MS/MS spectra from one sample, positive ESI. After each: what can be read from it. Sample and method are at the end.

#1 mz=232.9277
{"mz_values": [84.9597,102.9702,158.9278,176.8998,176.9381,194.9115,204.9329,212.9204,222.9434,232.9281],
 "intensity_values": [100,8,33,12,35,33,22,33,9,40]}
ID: Reads as inorganic or metal-containing ion. RT = 9.8 min

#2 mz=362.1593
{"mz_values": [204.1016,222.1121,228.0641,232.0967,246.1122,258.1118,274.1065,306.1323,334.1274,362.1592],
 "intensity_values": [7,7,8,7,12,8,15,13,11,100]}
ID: Ion formula probably C19H24NO6+. RT = 4.9 min.
Fragment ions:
- 204.1016 C12H14NO2+ (loss of C7H10O4)
- 222.1121 C12H16NO3+ (loss of C7H8O3)
- 232.0967 C13H14NO3+ (loss of C6H10O3)
- 246.1122 C14H16NO3+ (loss of C5H8O3)
- 258.1118 C15H16NO3+ (loss of C4H8O3)
- 274.1065 C15H16NO4+ (loss of C4H8O2)
- 306.1323 C16H20NO5+ (loss of C3H4O)
- 334.1274 C17H20NO6+ (loss of C2H4)
- 362.1592 precursor

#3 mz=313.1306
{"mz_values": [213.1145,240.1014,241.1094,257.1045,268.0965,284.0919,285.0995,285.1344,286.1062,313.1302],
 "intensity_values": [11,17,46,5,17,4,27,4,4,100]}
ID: Formula candidates: C15H22ClN2O3+ (score 0.09, explains 82%). Precursor loses C2H4 to 285.0995. RT = 5.0 min

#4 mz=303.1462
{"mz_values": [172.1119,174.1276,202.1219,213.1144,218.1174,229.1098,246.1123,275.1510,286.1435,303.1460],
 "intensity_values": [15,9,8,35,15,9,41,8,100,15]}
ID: Formula candidates: C13H24N2O4P+ (score 0.36, explains 100%). Low-mass fragments fit 174.1276 C12H16N+, 172.1119 C12H14N+. RT = 5.6 min

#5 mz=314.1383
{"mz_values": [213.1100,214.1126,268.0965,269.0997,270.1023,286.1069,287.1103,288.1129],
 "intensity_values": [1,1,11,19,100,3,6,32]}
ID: Composition C18H20NO4+; not identified further. Some main peaks are unassigned, so the spectrum may be mixed. RT = 5.1 min

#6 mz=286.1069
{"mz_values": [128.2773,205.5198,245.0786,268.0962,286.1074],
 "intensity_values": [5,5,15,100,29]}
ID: Composition C16H16NO4+; not identified further. This ion alone may not settle the call. RT = 4.7 min.
Fragment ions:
- 268.0962 C16H14NO3+ (loss of H2O)
- 286.1074 precursor

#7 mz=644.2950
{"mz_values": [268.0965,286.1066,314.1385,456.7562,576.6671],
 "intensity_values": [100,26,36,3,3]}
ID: Formula candidates: C32H48NNaO9P+ (score 0.13, explains 87%). RT = 5.0 min

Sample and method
MS platform: Q Exactive
This injection: run type: blank
Data set: Homechem LCMS data
Accession: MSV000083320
